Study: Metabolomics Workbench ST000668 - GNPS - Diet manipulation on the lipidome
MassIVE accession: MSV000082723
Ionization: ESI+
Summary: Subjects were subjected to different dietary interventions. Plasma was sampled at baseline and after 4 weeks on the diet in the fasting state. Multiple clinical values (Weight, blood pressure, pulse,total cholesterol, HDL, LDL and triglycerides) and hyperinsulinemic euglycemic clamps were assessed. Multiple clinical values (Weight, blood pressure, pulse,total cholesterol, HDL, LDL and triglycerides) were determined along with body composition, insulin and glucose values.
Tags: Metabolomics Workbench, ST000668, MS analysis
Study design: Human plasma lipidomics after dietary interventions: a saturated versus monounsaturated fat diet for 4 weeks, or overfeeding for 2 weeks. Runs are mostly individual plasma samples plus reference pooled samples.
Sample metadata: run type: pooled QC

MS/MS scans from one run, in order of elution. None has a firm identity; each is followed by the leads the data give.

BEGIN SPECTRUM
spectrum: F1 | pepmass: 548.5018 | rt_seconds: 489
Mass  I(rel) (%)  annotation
107.0494  5  C7H7O+
149.0592  41  C9H9O2+
163.1111  7  C11H15O+
167.0699  20  C9H11O3+
205.1222  4
219.1736  4
419.3511  87  C27H47O3+ (C8H19N lost)
475.4134  100  C31H55O3+ (C4H11N lost)
531.4760  11  C35H63O3+ (NH3 lost)
548.5016  67  C35H66NO3+ (precursor)
END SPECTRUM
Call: Likely Irganox 1076, CCCCCCCCCCCCCCCCCCOC(=O)CCc1cc(C(C)(C)C)c(O)c(C(C)(C)C)c1 or a close isomer (C35H62O3, [M+NH4]+). Likely class: Fatty Acyls. Confidence 0.77.
Ranked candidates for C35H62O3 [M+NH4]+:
  Irganox 1076, CCCCCCCCCCCCCCCCCCOC(=O)CCc1cc(C(C)(C)C)c(O)c(C(C)(C)C)c1: 77%
  octadecyl 3-(2,3-ditert-butyl-4-hydroxyphenyl)propanoate, CCCCCCCCCCCCCCCCCCOC(=O)CCc1ccc(O)c(C(C)(C)C)c1C(C)(C)C: 3%
  none of these: 20%

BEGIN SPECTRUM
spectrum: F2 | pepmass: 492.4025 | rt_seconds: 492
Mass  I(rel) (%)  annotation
60.0841  4
88.1140  3
102.1284  100  C6H16N+
130.1597  3
149.0239  3
149.0579  3
261.1215  5
307.1143  6
363.1682  5
419.2334  4
419.3531  5  C27H47O3+ (C3H7NO lost)
423.2436  4
475.2923  12
492.4056  26  C30H54NO4+ (precursor)
END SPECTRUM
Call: Ion formula probably C30H54NO4+. A better scan would help confirm this. Confidence 0.76.

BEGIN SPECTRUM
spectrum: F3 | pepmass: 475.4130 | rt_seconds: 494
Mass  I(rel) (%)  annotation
57.0702  3
107.0521  28
121.0662  3
149.0206  5
149.0596  100  C9H9O2+
163.1075  20
167.0697  26  C9H11O3+
419.2056  11
419.3508  39  C27H47O3+ (C4H8 lost)
449.3274  14
449.3468  38
449.3793  9
449.4018  12
END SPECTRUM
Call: Tentatively tetradecyl 3-(3,5-ditert-butyl-4-hydroxyphenyl)propanoate, CCCCCCCCCCCCCCOC(=O)CCc1cc(C(C)(C)C)c(O)c(C(C)(C)C)c1 or a related isomer (C31H54O3, [M+H]+). Likely class: Fatty Acyls. A better scan would help confirm this. Confidence 0.52.
Ranked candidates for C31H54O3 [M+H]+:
  octadecyl 3-(3-tert-butyl-4-hydroxyphenyl)propanoate, CCCCCCCCCCCCCCCCCCOC(=O)CCc1ccc(O)c(C(C)(C)C)c1: 29%
  tetradecyl 3-(3,5-ditert-butyl-4-hydroxyphenyl)propanoate, CCCCCCCCCCCCCCOC(=O)CCc1cc(C(C)(C)C)c(O)c(C(C)(C)C)c1: 17%
  octadecan-2-yl 3-(3-tert-butyl-4-hydroxyphenyl)propanoate, CCCCCCCCCCCCCCCCC(C)OC(=O)CCc1ccc(O)c(C(C)(C)C)c1: 3%
  CC(C)CCCCCCCCCCCOC(=O)CCc1cc(C(C)(C)C)c(O)c(C(C)(C)C)c1: 3%
  octadecyl 3-(3-butan-2-yl-4-hydroxyphenyl)propanoate, CCCCCCCCCCCCCCCCCCOC(=O)CCc1ccc(O)c(C(C)CC)c1: 3%
  none of these: 45%

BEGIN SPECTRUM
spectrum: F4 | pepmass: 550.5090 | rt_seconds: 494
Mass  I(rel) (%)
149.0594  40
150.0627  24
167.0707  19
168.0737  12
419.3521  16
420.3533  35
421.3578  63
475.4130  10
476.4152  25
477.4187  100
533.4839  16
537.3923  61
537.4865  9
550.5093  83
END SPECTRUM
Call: Ion formula probably C35H66NO3+. The selected precursor is its M+2 isotope peak.

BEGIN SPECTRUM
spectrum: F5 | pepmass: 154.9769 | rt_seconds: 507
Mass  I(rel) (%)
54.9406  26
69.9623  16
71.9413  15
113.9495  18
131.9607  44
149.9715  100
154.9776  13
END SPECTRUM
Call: Reads as inorganic or metal-containing ion. Confidence 0.80.

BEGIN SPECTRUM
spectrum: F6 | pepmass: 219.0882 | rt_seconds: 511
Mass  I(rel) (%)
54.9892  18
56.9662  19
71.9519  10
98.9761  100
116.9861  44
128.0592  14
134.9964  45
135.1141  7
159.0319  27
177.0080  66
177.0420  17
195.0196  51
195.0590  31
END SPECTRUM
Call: Reads as metal adduct ion. Confidence 0.55.

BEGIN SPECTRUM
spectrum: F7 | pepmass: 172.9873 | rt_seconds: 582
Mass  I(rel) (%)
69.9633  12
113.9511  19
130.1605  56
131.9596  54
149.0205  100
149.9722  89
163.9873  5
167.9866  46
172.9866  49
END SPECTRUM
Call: Reads as inorganic or metal-containing ion. Confidence 0.80.

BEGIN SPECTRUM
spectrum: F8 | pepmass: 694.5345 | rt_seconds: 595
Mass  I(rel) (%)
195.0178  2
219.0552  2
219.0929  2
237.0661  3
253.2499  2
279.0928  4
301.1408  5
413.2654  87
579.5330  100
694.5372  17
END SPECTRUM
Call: Composition C37H77NO8P+; not identified further.

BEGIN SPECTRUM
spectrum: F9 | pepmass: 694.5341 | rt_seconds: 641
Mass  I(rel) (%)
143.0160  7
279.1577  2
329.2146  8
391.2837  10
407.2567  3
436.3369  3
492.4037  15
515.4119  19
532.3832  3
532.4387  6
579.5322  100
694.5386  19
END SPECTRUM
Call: Composition C37H77NO8P+; not identified further.

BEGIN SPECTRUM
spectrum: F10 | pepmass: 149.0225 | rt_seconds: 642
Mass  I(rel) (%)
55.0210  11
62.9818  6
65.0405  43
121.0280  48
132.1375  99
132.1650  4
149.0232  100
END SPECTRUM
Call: Ion formula probably C8H5O3+. May be an in-source fragment. Some main peaks are unassigned, so the spectrum may be mixed.

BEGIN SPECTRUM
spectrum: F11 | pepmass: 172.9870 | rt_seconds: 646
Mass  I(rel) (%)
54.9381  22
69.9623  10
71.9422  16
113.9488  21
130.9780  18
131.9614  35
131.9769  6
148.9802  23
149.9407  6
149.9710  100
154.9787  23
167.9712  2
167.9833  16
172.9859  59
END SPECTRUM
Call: Reads as inorganic or metal-containing ion. Confidence 0.80.

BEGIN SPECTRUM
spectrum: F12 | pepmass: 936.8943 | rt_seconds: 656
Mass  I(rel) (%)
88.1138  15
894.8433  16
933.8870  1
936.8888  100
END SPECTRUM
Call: Composition C59H118NO6+; not identified further.

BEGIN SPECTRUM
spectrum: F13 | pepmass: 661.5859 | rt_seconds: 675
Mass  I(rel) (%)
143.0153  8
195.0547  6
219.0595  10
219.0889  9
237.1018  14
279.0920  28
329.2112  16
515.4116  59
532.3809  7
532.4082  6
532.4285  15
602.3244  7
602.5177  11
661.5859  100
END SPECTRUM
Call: Ion formula probably C44H78NaO2+. This ion alone may not settle the call. Some main peaks are unassigned, so the spectrum may be mixed.

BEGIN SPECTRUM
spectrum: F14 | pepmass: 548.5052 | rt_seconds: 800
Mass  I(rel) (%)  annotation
107.0479  4
121.0649  3
149.0589  47  C9H9O2+
163.1120  10  C11H15O+
167.0703  19  C9H11O3+
205.1227  6  C13H17O2+
219.1737  4
419.3502  83  C27H47O3+ (C8H19N lost)
468.3916  10
475.4124  100  C31H55O3+ (C4H11N lost)
489.2503  3
531.4031  9
531.4758  10  C35H63O3+ (NH3 lost)
548.5039  63  C35H66NO3+ (precursor)
END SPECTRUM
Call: Likely Irganox 1076, CCCCCCCCCCCCCCCCCCOC(=O)CCc1cc(C(C)(C)C)c(O)c(C(C)(C)C)c1 or a close isomer (C35H62O3, [M+NH4]+). Likely class: Fatty Acyls. Confidence 0.77.
Ranked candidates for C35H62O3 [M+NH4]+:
  Irganox 1076, CCCCCCCCCCCCCCCCCCOC(=O)CCc1cc(C(C)(C)C)c(O)c(C(C)(C)C)c1: 77%
  octadecyl 3-(2,3-ditert-butyl-4-hydroxyphenyl)propanoate, CCCCCCCCCCCCCCCCCCOC(=O)CCc1ccc(O)c(C(C)(C)C)c1C(C)(C)C: 3%
  none of these: 20%
